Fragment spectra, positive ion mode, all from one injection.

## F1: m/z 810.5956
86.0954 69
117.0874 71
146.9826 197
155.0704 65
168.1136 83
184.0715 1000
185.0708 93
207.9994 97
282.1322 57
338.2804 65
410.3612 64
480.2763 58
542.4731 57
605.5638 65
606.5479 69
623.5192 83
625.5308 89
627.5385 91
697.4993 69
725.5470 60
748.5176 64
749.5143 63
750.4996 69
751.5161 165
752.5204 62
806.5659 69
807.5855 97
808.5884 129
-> Tentative composition C46H85NO8P+. Observed at 9.6 min.

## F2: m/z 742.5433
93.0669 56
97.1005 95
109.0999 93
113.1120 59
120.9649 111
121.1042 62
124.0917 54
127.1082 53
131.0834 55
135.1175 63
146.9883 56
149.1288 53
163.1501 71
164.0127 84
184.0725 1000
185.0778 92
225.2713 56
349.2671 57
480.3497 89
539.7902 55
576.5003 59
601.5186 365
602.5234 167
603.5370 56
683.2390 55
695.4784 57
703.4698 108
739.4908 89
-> Fragments with one fitting formula: 135.1175 C10H15+, 97.1005 C7H13+. No confident formula. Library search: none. Observed at 9.8 min.

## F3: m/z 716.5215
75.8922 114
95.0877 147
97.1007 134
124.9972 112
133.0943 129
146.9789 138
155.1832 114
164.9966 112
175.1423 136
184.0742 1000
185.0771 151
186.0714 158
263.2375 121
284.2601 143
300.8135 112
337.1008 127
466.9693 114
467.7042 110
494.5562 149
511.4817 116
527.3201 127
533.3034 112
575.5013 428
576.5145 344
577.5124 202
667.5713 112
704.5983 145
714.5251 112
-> The ion is C39H75NO8P+. Observed at 9.6 min.

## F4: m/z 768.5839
86.0979 60
132.9909 66
133.1010 62 "C10H13+"
146.9835 121 "C4H4O4P+"
157.0957 54
164.9923 73
184.0071 70
184.0732 1000
185.0718 53
194.9960 54
267.2869 56
297.1661 53
306.2750 55
312.0493 55
339.2879 56 "C21H39O3+"
395.3395 60
586.5205 70 "C38H68NO3+"
586.5944 75 "C40H76NO+"
588.5363 54 "C38H70NO3+"
607.5342 55
625.5166 154
707.7745 57
709.5096 87
710.5207 66
712.6326 63
725.4794 58
727.4664 145
768.5866 118 "C44H83NO7P+ precursor"
-> Tentative composition C44H83NO7P+. This scan alone may not settle the call. Estimated probability 0.68. Observed at 8.7 min.

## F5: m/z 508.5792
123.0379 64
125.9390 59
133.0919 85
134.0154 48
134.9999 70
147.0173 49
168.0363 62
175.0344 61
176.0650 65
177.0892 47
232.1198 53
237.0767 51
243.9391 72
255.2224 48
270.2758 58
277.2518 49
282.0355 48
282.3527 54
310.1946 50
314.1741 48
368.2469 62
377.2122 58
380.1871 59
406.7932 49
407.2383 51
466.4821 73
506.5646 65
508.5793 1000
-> Tentative composition C35H74N+. This scan alone may not settle the call. Observed at 9.8 min.

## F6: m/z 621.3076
155.0839 136 "C5H16O3P+"
163.1248 138
195.0513 145
205.0376 151 "C4H15O5P2+"
211.0473 167
215.1405 322
223.0511 924 "C11H12O3P+"
224.0514 231
239.0424 143
241.0650 184
243.1739 196 "C17H23O+"
271.2035 304
279.1136 580
280.1164 178
281.1311 151
297.1249 233 "C15H22O4P+"
335.1767 597
336.1779 236
397.0629 213
415.2196 155
417.1582 285 "C19H31O6P2+"
433.1475 153
453.1224 684 "C21H27O7P2+"
454.1276 176
509.1843 1000 "C25H35O7P2+"
510.1857 353
565.2479 198 "C29H43O7P2+ (loss of C4H8)"
621.3088 258 "C33H51O7P2+ precursor"
-> C33H51O7P2+; most likely C33H50O7P2 as [M+H]+. No structure assigned. This scan alone may not settle the call. Estimated probability 0.90. Observed at 9.7 min.
Candidates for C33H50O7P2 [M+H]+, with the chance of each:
CC(C)(C)c1ccc(OP2OCC3(CO2)COP(=O)(Oc2ccc(C(C)(C)C)cc2C(C)(C)C)OC3)c(C(C)(C)C)c1: 0.12
something else: 0.88

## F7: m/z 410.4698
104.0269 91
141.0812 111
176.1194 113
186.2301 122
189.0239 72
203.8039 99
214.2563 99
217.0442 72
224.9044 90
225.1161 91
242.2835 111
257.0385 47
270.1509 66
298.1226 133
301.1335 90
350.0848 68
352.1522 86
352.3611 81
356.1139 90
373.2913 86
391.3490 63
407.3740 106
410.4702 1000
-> Tentative composition C28H60N+. This scan alone may not settle the call. Observed at 9.8 min.

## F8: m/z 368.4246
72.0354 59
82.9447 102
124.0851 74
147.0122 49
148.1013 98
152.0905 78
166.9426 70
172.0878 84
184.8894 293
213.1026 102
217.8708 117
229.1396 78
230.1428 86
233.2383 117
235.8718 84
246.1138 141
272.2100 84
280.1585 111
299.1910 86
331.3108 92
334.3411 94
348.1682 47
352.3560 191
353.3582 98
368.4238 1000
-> Tentative composition C25H54N+. Some main peaks are unassigned, so the spectrum may be mixed. Observed at 9.8 min.

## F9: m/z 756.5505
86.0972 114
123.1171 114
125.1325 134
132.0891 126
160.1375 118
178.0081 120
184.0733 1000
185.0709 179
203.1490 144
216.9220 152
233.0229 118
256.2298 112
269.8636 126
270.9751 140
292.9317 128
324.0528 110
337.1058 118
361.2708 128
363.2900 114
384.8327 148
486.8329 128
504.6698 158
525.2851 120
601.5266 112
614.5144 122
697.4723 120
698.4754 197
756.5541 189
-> Tentative composition C42H79NO8P+. Observed at 10.3 min.

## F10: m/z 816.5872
58.9820 48
86.0972 46 "C5H12N+"
97.1025 53
131.8699 60
139.1517 44
146.9806 47
157.0807 45
162.0526 48
172.1218 63
184.0727 1000
185.0751 118
186.0729 44
197.0425 57
204.1135 44
207.9948 60
279.0218 47
344.8343 47
384.8951 56
415.9044 53
463.9448 46
628.5416 45
633.5190 53
728.0297 44
756.5610 50
757.5109 161
813.5313 46
813.6532 50
816.5869 97 "C48H83NO7P+ precursor"
-> A weak lead: PC O-40:8, C48H82NO7P, [M+H]+. Estimated probability 0.57. Observed at 9.0 min.

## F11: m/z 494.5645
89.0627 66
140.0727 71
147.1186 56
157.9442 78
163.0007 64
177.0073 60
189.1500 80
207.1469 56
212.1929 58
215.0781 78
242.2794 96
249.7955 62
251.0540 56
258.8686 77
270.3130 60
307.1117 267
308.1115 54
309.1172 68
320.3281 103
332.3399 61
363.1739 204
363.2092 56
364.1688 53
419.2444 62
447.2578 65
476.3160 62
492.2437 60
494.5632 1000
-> Tentative composition C34H72N+. Observed at 8.6 min.

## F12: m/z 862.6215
216.9152 119
234.0221 102
252.2680 175 "C17H34N+"
256.2581 100
263.9493 91
264.2689 756 "C18H34N+"
264.3244 107
265.2679 141
273.2013 107
280.8309 87
282.2835 105
282.3220 108
295.8935 88
348.9474 91
490.5035 110
491.4976 105
502.4998 215 "C34H64NO+"
503.5100 105
520.5076 1000 "C34H66NO2+"
521.5111 386
530.3037 91
538.5205 96 "C34H68NO3+"
543.4900 87
725.5369 151 "C38H77O12+"
794.4984 148
796.5251 88
844.6093 244 "C46H86NO12+ (loss of H2O)"
846.6163 104
-> Probably Hex2Cer 34:1;O2, C46H87NO13, as [M+H]+. Estimated probability 0.85. Observed at 10.4 min.

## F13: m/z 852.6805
86.0955 57 "C5H12N+"
104.1245 69
145.9563 75
146.9799 68
184.0728 1000
185.0714 90
226.9607 59
268.0091 83
305.9762 77
306.9785 61
362.0515 57
369.8855 62
375.0995 68
415.0988 80
446.8039 55
447.9855 59
561.2980 67
571.4174 64
722.8107 57
730.4790 60
745.4787 69
767.5687 66
779.4018 57
782.5673 105
789.6023 60
793.5023 57
795.5907 64
850.6530 128
-> C50H95NO7P+; most likely C50H94NO7P as [M+H]+. No structure assigned. Class: Glycerophospholipids. Estimated probability 0.74. Observed at 9.4 min.

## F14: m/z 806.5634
91.0528 53
146.9979 53
184.0736 1000
185.0877 51
191.1812 59
222.0991 54
282.1020 68
351.2504 55 "C21H35O4+"
370.7534 50
374.1256 51
388.2841 53 "C24H38NO3+"
395.3868 61 "C26H51O2+"
468.2626 57
601.5221 75
603.5417 58
619.4991 51
623.4874 65
624.5513 54
625.5116 63
626.5181 88
627.5254 67
675.7311 54
747.5079 88
748.4820 53
748.5227 55 "C43H75NO7P+ (loss of C3H6O)"
749.4946 52
779.2399 53
806.5703 168 "C46H81NO8P+ precursor"
-> A weak lead: PC 38:6, C46H80NO8P, [M+H]+. This scan alone may not settle the call. Estimated probability 0.59. Observed at 8.9 min.

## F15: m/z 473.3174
93.0670 82
109.1020 85 "C8H13+"
115.1019 72
119.0900 107
129.9753 80
147.1162 89 "C11H15+"
163.0032 99
182.8898 73
184.8937 73
247.9733 89
249.0699 442
249.1141 79
250.0720 99
251.1262 74
260.0276 70
267.2805 107
305.1309 524 "C17H22O3P+"
305.3470 101
306.1248 169
360.9703 93
361.0685 93
361.1918 1000 "C21H30O3P+"
362.1991 152 "C21H31O3P+•"
363.1912 77
403.2485 93
406.2320 86
417.2511 82
418.2557 73
-> C29H46O3P+; most likely C29H45O3P as [M+H]+. No structure assigned. This scan alone may not settle the call. Estimated probability 0.88. Observed at 9.7 min.
Candidates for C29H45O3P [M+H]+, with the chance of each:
CC(C)(C)c1ccc(OP(C)(=O)Oc2ccc(C(C)(C)C)cc2C(C)(C)C)c(C(C)(C)C)c1: 0.22
bis(2,4-ditert-butylphenyl) methyl phosphite, COP(Oc1ccc(C(C)(C)C)cc1C(C)(C)C)Oc1ccc(C(C)(C)C)cc1C(C)(C)C: 0.12
Cc1cc(C(C)(C)C)c(OP(O)Oc2ccc(C(C)(C)C)cc2C(C)(C)C)c(C(C)(C)C)c1: 0.10
something else: 0.56

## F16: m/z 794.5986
86.1047 76
113.1038 72
135.1201 93
146.9114 73
146.9830 107 "C4H4O4P+"
147.1162 72 "C11H15+"
164.9940 76 "C4H6O5P+"
165.1651 77
184.0735 1000
216.9100 68
245.2232 77
260.9454 90
328.6501 68
342.3035 68
413.2055 71
589.5682 76
605.5524 132 "C39H73O4+"
606.5439 225 "C38H72NO4+"
606.5583 105
607.5593 87
616.3965 71
623.4347 70
655.5140 68
735.5289 83 "C43H76O7P+ (loss of C3H9N)"
737.5277 138
753.4866 89
792.4844 110
792.5768 94
-> C46H85NO7P+; most likely C46H84NO7P as [M+H]+. No structure assigned. This scan alone may not settle the call. Estimated probability 0.81. Observed at 8.7 min.

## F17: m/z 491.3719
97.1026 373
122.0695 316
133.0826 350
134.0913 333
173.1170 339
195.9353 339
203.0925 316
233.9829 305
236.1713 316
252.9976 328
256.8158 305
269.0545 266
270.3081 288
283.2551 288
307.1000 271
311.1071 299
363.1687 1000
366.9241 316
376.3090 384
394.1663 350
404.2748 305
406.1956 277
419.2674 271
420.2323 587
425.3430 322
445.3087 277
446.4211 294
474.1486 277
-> Tentative composition C30H51O5+. Some main peaks are unassigned, so the spectrum may be mixed. Observed at 8.9 min.

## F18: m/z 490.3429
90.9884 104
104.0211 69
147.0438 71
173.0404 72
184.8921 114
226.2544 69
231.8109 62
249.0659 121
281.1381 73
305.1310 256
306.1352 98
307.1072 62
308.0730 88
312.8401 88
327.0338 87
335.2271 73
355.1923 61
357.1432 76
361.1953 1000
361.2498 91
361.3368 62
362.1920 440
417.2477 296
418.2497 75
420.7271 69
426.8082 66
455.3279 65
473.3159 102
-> The ion is C31H44N3O2+. This scan alone may not settle the call. Some main peaks are unassigned, so the spectrum may be mixed. Observed at 9.7 min.

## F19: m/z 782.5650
95.0856 47 "C7H11+"
96.0866 44
133.0848 44
146.9816 190
147.1136 45
160.0344 48
178.9749 49 "C4H4O6P+"
184.0725 1000
208.0029 59
270.9718 65
288.0292 45
310.2817 42
312.8291 47
339.8798 52
362.2854 43 "C26H36N+"
373.1456 45
387.2824 65
388.2909 45
389.3019 72
400.2318 52
401.2306 50
577.5151 43 "C37H69O4+"
579.5186 52
643.5974 44
648.2100 49
721.4738 108
780.5323 71
782.5545 58
-> Probably PC 36:4, C44H80NO8P, as [M+H]+. Estimated probability 0.74. Observed at 8.8 min.

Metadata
Sample origin: Homo sapiens
Instrument: maXis
Method: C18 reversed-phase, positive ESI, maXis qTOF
Material: sputum
Title: Cross Sectional CF Sputum Samples
